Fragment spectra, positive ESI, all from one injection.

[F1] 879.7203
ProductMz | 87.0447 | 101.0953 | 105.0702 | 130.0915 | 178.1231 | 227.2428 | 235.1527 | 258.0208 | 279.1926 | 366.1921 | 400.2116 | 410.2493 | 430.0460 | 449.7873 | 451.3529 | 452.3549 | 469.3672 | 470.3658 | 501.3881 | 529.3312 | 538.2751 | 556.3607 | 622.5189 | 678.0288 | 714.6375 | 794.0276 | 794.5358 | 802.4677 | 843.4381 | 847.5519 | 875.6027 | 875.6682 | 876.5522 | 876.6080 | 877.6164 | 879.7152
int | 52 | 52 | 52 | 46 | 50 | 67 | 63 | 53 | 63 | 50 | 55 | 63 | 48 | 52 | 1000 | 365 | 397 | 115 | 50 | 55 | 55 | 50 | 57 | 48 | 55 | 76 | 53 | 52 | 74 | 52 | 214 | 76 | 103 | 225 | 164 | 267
ion | C4H7O2+ | C6H13O+ | C8H9+ | - | - | - | - | - | C15H28NaO3+ | - | - | - | - | - | C29H48NaO2+ | - | C31H49O3+ | - | - | - | - | - | - | - | - | - | - | - | - | - | - | - | - | - | - | C58H96NaO4+ (precursor)
Result: Ion formula probably C58H96NaO4+. This scan alone may not settle the call. Estimated probability 0.87. Retention time: 8.4 min.

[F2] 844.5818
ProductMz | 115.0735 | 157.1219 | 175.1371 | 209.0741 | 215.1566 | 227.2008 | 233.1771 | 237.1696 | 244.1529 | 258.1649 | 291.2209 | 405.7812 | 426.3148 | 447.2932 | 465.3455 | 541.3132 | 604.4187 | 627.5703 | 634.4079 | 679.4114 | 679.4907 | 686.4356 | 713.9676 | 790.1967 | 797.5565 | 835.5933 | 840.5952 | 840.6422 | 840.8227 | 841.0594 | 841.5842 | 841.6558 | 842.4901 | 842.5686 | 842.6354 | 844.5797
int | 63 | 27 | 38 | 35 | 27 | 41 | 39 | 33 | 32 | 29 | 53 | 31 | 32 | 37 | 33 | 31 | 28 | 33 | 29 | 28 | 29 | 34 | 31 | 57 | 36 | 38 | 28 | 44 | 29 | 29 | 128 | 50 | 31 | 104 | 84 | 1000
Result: Ion formula probably C47H84NNaO8P+. This ion alone may not settle the call. Retention time: 8.6 min.

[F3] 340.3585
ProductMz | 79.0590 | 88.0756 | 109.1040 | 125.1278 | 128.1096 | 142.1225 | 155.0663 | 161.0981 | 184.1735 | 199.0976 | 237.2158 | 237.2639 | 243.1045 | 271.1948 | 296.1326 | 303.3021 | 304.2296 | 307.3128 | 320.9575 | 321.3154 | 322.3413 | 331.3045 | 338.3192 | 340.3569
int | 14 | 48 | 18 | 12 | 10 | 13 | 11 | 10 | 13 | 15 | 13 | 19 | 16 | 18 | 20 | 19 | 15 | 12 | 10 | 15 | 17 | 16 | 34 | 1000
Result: Ion formula probably C22H46NO+. This scan alone may not settle the call. Retention time: 8.4 min.

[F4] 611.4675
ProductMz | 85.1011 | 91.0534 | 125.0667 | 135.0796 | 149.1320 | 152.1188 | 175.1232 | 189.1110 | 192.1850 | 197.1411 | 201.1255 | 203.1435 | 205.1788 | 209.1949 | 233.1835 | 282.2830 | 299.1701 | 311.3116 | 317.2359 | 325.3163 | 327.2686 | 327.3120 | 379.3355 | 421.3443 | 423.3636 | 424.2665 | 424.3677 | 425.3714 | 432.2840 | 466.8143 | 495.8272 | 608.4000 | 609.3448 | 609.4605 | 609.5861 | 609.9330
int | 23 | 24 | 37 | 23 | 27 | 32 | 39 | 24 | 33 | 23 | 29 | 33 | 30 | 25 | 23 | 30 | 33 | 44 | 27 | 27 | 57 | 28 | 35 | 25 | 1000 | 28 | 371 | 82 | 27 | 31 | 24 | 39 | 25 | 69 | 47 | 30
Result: C39H63O5+; most likely C39H62O5 as [M+H]+. No structure assigned. Retention time: 8.6 min.

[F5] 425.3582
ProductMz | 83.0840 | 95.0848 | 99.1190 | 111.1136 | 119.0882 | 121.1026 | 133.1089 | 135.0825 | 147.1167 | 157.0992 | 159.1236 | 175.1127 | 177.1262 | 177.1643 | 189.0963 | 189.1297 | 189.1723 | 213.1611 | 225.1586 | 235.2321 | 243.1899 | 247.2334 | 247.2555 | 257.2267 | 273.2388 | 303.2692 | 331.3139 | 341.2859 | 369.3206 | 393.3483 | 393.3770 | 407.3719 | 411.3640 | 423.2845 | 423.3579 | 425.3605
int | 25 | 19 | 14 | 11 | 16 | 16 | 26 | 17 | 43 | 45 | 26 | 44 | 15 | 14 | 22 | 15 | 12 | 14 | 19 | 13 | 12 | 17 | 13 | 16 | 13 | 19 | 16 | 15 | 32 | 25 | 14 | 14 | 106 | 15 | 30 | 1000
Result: Ion formula probably C24H50NaO4+. This ion alone may not settle the call. Retention time: 8.4 min.

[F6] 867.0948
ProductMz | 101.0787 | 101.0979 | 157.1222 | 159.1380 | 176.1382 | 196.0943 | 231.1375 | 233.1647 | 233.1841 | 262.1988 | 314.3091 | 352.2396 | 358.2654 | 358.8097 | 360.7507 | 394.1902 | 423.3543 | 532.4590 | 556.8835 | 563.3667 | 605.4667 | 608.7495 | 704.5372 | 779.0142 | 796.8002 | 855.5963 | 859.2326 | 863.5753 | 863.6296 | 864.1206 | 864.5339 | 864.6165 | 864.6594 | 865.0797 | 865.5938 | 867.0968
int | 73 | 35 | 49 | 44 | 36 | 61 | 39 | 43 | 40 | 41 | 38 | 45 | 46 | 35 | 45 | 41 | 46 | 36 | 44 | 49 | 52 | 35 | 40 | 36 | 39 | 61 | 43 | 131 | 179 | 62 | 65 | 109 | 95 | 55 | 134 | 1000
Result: Small ions: 159.1380 C9H19O2+, 157.1222 C9H17O2+. Retention time: 8.6 min.

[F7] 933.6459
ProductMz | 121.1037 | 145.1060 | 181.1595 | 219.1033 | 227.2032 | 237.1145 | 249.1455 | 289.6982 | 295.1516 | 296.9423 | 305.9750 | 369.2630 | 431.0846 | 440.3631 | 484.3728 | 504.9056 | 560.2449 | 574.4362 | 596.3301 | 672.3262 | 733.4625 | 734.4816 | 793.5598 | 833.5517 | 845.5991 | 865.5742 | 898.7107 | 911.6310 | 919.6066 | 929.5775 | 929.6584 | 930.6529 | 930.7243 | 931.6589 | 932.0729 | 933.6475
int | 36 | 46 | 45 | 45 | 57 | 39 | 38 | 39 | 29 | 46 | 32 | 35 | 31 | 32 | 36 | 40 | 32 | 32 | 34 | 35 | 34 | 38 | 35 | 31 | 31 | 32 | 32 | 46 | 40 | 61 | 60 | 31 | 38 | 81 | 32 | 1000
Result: Ion formula probably C48H94NaO15+. This ion alone may not settle the call. Retention time: 8.6 min.

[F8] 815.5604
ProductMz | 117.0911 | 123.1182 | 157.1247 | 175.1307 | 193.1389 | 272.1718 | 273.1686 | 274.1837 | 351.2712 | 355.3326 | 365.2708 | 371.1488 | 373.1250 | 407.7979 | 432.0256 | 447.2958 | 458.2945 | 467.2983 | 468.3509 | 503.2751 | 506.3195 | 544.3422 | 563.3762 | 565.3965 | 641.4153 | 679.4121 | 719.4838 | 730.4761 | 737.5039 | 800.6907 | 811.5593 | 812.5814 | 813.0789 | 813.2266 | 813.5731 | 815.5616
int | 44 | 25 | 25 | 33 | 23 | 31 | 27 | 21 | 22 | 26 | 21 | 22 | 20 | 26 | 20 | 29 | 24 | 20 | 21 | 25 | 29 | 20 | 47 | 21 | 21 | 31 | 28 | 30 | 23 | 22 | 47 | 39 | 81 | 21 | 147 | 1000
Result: Ion formula probably C42H82NNaO10P+. The selected precursor is its M+1 isotope peak. Retention time: 8.5 min.

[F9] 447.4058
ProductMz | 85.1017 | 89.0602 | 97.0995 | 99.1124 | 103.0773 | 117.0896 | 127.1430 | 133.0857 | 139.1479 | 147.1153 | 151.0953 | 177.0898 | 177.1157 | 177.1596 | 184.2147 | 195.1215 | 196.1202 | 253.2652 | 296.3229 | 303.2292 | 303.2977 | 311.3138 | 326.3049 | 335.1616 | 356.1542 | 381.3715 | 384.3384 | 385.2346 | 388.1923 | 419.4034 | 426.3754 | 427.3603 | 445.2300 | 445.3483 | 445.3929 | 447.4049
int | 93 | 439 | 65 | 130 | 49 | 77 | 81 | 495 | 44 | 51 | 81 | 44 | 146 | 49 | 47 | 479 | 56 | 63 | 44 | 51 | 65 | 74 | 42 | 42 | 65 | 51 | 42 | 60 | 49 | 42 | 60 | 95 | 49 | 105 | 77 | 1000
ion | C6H13+ | - | - | - | - | - | - | - | C10H19+ | - | C6H15O4+ | - | - | - | - | C8H19O5+ | - | - | - | - | - | - | - | - | - | C25H49O2+ (loss of CH6O3) | - | - | - | - | - | - | - | - | - | C26H55O5+ (precursor)
Result: C26H55O5+; most likely C26H54O5 as [M+H]+. No structure assigned. This scan alone may not settle the call. Estimated probability 0.76. Retention time: 8.4 min.
Candidates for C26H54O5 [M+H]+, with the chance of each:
  2-[2-[2-(2-octadecoxyethoxy)ethoxy]ethoxy]ethanol, CCCCCCCCCCCCCCCCCCOCCOCCOCCOCCO 0.28
  1-[2-[2-[2-(2-octoxyethoxy)ethoxy]ethoxy]ethoxy]decane, CCCCCCCCCCOCCOCCOCCOCCOCCCCCCCC 0.04
  1-[2-[2-[2-(2-hexoxyethoxy)ethoxy]ethoxy]ethoxy]dodecane, CCCCCCCCCCCCOCCOCCOCCOCCOCCCCCC 0.04
  1-[2-[2-[2-(2-pentoxyethoxy)ethoxy]ethoxy]ethoxy]tridecane, CCCCCCCCCCCCCOCCOCCOCCOCCOCCCCC 0.04
  other 0.60

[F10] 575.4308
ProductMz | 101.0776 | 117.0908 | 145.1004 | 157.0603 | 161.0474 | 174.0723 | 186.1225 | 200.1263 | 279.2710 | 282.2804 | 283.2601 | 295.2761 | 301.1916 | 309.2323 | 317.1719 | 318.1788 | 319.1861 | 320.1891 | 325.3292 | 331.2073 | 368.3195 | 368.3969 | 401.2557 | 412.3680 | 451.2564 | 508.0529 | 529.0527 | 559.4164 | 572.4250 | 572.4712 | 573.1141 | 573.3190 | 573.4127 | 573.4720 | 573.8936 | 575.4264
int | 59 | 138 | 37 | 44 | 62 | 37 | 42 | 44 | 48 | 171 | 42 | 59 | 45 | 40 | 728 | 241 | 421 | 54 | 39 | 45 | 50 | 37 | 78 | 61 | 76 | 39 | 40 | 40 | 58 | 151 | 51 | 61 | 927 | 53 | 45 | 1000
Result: Ion formula probably C35H59O6+. Retention time: 8.6 min.

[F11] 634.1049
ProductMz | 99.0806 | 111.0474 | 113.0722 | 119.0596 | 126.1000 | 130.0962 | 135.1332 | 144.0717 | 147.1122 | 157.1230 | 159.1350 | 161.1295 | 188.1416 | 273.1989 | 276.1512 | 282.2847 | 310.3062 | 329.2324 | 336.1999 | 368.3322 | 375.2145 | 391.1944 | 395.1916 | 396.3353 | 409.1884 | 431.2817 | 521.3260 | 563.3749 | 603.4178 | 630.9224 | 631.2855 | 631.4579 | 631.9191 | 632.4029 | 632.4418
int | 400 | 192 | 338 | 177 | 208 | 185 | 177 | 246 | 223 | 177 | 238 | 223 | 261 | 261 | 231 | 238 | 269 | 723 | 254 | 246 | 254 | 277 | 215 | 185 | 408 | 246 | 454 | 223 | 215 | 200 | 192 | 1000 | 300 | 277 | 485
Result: Small ions: 147.1122 C6H15N2O2+, 119.0596 C7H7N2+, 99.0806 C6H11O+. Retention time: 8.6 min.

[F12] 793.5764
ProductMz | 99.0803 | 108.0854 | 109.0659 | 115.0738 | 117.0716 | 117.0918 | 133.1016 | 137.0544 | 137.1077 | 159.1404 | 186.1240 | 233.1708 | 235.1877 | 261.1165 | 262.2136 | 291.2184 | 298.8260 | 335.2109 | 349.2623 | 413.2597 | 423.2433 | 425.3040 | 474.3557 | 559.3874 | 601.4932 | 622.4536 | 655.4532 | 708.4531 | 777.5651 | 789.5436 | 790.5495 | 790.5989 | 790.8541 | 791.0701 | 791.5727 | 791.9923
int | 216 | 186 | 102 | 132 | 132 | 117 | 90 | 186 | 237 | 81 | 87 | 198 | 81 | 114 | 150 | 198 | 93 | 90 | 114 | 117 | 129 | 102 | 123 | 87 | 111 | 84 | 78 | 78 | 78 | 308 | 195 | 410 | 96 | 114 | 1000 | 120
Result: Small ions: 137.1077 C8H13N2+, 133.1016 C10H13+, 99.0803 C6H11O+. Retention time: 8.5 min.

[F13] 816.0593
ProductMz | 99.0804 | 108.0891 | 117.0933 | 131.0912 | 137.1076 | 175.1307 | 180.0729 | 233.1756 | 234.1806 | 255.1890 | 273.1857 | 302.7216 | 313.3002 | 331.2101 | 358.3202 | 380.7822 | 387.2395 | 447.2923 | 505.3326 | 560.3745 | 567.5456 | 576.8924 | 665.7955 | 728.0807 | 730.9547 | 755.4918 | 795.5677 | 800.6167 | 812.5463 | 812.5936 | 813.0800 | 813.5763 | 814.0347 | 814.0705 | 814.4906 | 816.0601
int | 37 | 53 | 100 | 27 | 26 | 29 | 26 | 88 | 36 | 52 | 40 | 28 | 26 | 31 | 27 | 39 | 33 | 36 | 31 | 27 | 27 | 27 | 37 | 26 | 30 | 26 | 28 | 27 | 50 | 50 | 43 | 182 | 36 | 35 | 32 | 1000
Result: Small ions: 137.1076 C8H13N2+, 99.0804 C6H11O+. Retention time: 8.5 min.

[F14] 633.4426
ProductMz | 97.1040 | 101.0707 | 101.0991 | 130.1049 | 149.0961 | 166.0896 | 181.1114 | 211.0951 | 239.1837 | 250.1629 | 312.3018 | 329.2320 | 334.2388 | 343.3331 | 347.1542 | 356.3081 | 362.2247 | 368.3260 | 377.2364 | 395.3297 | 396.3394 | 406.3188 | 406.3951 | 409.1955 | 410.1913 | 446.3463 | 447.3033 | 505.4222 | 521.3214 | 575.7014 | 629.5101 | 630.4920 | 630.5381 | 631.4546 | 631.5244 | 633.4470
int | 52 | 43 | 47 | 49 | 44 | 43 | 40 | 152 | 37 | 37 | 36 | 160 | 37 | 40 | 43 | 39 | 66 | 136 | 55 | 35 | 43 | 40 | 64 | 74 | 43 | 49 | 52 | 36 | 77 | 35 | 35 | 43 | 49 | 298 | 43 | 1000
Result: Small ions: 149.0961 C10H13O+, 101.0707 C4H9N2O+. Retention time: 8.6 min.

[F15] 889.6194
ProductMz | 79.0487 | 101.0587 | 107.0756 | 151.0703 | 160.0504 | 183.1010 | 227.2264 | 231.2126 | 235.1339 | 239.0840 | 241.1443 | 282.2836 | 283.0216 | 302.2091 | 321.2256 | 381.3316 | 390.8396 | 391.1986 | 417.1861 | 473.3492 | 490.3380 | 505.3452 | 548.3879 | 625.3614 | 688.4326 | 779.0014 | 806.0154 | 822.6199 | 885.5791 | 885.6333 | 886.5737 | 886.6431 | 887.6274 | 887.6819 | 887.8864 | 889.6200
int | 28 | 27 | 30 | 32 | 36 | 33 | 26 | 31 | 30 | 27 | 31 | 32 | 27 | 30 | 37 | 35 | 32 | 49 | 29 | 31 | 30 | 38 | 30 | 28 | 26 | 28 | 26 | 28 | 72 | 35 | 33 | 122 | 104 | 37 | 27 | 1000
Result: Ion formula probably C46H90NaO14+. This scan alone may not settle the call. Retention time: 8.6 min.

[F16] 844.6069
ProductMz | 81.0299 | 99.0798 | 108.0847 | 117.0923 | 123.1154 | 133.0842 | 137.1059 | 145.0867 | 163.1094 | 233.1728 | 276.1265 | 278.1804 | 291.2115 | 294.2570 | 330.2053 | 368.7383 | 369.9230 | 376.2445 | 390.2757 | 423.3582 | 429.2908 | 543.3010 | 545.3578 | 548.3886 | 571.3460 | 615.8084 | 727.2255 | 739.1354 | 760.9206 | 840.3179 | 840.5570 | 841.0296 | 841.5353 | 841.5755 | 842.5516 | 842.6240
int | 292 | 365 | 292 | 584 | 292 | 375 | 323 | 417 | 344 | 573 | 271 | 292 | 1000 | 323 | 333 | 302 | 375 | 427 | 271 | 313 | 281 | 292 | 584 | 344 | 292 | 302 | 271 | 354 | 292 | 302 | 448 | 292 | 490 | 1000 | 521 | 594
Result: Ion formula probably C46H87NO10P+. Retention time: 8.6 min.
